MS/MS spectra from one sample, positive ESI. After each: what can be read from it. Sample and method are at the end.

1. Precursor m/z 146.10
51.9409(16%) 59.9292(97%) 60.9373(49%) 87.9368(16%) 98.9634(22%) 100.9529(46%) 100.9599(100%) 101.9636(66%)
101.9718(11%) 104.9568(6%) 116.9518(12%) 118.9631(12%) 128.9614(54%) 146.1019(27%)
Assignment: Reads as inorganic or metal-containing ion. Eluted at 17.3 min.

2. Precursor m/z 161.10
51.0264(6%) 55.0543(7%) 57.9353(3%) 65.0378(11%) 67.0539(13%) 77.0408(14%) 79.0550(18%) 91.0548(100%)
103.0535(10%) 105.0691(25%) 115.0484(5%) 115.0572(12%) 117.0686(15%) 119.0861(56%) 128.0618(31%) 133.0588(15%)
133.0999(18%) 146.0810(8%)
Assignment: No confident formula. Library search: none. Eluted at 17.3 min.

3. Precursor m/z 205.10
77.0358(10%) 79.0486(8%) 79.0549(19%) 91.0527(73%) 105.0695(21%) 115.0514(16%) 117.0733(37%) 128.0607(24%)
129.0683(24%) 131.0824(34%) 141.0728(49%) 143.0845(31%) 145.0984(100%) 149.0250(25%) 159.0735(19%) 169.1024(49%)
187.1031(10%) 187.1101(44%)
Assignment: No confident formula. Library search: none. Eluted at 17.3 min.

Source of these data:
Species: Mus musculus
Mass spectrometer: ABI Sciex 5600 TripleTOF
Material: serum
Treatment: untreated control
Genotype: wild type
This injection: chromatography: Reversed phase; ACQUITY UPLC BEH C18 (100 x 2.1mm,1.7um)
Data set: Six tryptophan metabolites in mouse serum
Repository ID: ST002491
